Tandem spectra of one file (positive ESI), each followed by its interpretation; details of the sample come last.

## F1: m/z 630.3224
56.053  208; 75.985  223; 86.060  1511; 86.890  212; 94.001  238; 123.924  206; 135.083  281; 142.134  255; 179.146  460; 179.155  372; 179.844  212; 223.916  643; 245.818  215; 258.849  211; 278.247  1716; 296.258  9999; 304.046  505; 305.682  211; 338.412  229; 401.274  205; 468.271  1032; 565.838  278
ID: Neutral losses: C6H10O5 to 468.271. By mass alone: 86.060 C4H8NO+. RT 753 s.

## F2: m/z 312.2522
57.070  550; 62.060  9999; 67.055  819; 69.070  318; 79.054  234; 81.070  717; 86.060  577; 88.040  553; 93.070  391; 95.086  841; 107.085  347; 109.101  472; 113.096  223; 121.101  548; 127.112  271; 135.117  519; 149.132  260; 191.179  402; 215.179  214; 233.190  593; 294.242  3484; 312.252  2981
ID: Neutral losses: H2O to 294.242. Peaks explained: 294.242 C18H32NO2+, 233.190 C16H25O+, 95.086 C7H11+, 81.070 C6H9+, 67.055 C5H7+, 62.060 C2H8NO+. Tentatively the lipid NAE 16:2;O (C18H33NO3, [M+H]+). (p = 0.60). RT 749 s.

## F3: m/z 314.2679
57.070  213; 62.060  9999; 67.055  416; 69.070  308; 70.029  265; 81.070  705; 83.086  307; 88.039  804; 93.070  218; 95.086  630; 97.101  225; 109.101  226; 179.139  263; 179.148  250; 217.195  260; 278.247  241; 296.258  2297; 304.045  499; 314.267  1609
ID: Neutral losses: H2O to 296.258. Assigned ions: 296.258 C18H34NO2+, 88.039 C3H6NO2+, 81.070 C6H9+, 62.060 C2H8NO+. C18H36NO3+; most likely C18H35NO3 as [M+H]+. No structure assigned. (p = 0.92). RT 754 s.

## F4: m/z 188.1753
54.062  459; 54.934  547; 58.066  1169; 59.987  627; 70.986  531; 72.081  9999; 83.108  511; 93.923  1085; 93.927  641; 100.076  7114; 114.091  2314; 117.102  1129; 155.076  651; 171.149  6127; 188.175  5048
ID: Neutral losses: NH3 to 171.149. Assigned ions: 171.149 C9H19N2O+, 114.091 C6H12NO+, 100.076 C5H10NO+, 72.081 C4H10N+. Likely N8-Acetylspermidine, CC(=O)NCCCCNCCCN or a close isomer (C9H21N3O, [M+H]+). (p = 0.71). RT 732 s.
Candidates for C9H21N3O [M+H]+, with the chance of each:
- 0.30 N1-Acetylspermidine, CC(=O)NCCCNCCCCN
- 0.06 N8-Acetylspermidine, CC(=O)NCCCCNCCCN
- 0.64 something else

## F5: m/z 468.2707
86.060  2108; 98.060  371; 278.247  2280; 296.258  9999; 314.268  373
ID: Candidate ion formulas, none certain: C21H43NO8P+ (score 0.64, explains 91%). Top candidate: [M+H]+ of C21H42NO8P. Under C21H43NO8P+: assigned ions: 296.258 C18H34NO2+, 278.247 C18H32NO+, 86.060 C4H8NO+. RT 745 s.

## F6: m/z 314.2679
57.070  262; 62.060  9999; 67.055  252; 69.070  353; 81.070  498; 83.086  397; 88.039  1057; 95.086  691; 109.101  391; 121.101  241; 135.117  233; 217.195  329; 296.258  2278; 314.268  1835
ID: Neutral losses: H2O to 296.258. Fragment formulas: 296.258 C18H34NO2+, 95.086 C7H11+, 88.039 C3H6NO2+, 62.060 C2H8NO+. C18H36NO3+; most likely C18H35NO3 as [M+H]+. No structure assigned. (p = 0.93). RT 752 s.

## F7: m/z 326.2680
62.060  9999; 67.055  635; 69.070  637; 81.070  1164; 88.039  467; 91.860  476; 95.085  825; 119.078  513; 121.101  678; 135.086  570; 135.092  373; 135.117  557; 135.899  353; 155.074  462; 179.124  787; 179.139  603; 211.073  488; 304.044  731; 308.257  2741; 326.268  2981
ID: Neutral losses: H2O to 308.257. Fragment formulas: 308.257 C19H34NO2+, 121.101 C9H13+, 95.085 C7H11+, 81.070 C6H9+, 69.070 C5H9+, 62.060 C2H8NO+. Tentatively the lipid NAE 17:2;O (C19H35NO3, [M+H]+). (p = 0.51). RT 734 s.

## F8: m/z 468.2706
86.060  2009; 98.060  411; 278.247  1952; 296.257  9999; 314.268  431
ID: Candidate ion formulas, none certain: C21H43NO8P+ (score 0.55, explains 91%). Top candidate: [M+H]+ of C21H42NO8P. Under C21H43NO8P+: fragments: 314.268 C18H36NO3+, 296.257 C18H34NO2+, 278.247 C18H32NO+, 98.060 C5H8NO+, 86.060 C4H8NO+. RT 755 s.

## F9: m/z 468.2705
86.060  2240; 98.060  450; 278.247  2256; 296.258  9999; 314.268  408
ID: By mass alone: 86.060 C4H8NO+. Candidate ion formulas, none certain: C21H43NO8P+ (score 0.39, explains 91%). RT 747 s.

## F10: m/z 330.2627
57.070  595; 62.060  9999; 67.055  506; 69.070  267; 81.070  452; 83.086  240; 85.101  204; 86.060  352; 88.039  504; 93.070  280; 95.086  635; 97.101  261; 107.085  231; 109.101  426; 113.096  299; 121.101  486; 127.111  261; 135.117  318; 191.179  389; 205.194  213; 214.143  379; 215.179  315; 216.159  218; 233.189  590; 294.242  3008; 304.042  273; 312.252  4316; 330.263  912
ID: Neutral losses: H2O to 312.252, 2 H2O to 294.242. Main product ions: 312.252 C18H34NO3+, 62.060 C2H8NO+. Tentatively the lipid NAE 16:1;O2 (C18H35NO4, [M+H]+). (p = 0.57). RT 748 s.

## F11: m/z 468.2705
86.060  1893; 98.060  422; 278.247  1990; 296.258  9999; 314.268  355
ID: By mass alone: 86.060 C4H8NO+. Candidate ion formulas, none certain: C21H43NO8P+ (score 0.40, explains 91%). RT 753 s.

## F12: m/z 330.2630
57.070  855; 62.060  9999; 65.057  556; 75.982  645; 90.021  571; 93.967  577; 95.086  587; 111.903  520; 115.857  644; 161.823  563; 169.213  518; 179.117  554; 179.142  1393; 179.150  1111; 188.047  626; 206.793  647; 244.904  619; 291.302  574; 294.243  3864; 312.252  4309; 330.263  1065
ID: Neutral losses: H2O to 312.252, 2 H2O to 294.243. Tentative composition C18H36NO4+. This spectrum alone may not be enough to confirm it. (p = 0.56). RT 730 s.

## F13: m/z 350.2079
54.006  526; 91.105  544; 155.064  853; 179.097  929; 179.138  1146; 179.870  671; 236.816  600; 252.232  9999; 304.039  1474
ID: Tentative composition C18H33KNO3+. This ion alone may not settle the call. (p = 0.74). RT 744 s.

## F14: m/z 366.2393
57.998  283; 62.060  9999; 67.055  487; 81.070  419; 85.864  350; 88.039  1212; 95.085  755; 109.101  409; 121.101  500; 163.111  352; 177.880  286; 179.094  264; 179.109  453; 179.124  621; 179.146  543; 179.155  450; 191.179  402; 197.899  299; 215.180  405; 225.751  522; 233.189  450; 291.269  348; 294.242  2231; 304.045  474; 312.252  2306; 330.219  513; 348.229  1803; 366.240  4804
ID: Neutral losses: H2O to 348.229. By mass alone: 95.085 C7H11+, 88.039 C3H6NO2+. RT 751 s.

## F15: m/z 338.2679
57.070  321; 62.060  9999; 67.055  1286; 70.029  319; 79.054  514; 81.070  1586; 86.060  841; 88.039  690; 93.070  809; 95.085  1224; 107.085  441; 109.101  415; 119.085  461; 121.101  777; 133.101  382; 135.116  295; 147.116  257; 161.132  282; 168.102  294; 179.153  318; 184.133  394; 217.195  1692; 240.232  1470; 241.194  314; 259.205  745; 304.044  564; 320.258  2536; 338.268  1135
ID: Neutral losses: H2O to 320.258. Main product ions: 320.258 C20H34NO2+, 240.232 C15H30NO+, 217.195 C16H25+, 81.070 C6H9+, 67.055 C5H7+, 62.060 C2H8NO+. Tentatively the lipid NAE 18:3;O (C20H35NO3, [M+H]+). (p = 0.82). RT 744 s.

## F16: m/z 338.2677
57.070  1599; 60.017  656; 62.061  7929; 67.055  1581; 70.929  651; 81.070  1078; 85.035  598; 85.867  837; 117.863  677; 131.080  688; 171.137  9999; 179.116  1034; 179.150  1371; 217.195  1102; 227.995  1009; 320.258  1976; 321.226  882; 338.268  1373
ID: Neutral losses: H2O to 320.258. Assigned ions: 320.258 C20H34NO2+, 171.137 C10H19O2+, 62.061 C2H8NO+. Tentative composition C20H36NO3+. (p = 0.85). RT 750 s.

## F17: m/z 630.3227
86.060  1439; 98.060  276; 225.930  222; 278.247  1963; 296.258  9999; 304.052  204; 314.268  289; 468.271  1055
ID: Neutral losses: C6H10O5 to 468.271. By mass alone: 86.060 C4H8NO+. RT 745 s.

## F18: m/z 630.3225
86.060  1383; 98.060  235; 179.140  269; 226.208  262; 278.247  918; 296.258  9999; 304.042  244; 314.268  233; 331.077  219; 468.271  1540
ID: Neutral losses: C6H10O5 to 468.271. By mass alone: 86.060 C4H8NO+. RT 749 s.

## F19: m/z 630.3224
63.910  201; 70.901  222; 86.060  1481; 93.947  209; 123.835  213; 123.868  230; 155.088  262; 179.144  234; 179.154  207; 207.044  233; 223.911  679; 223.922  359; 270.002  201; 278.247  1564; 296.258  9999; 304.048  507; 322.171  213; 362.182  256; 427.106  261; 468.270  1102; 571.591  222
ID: Neutral losses: C6H10O5 to 468.270. By mass alone: 86.060 C4H8NO+. RT 747 s.

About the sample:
Study design: Untargeted comparative metabolomics of C. elegans wild type and hacl-1 alpha-oxidation mutants, including citronellic acid supplementation and cyclopropane-lipid-deficient bacterial diet. These runs are pooled samples used for MS/MS acquisition.
Sample: run type: pooled QC; method: positive ionization, MS/MS, C18 HPLC-HRMS
Data set: Comparative metabolomics with Metaboseek reveals functions of peroxisomal alpha-oxidation in C. elegans
Tags: metabolomics, C. elegans, alpha-oxidation, beta-oxidation, peroxisome, comparative
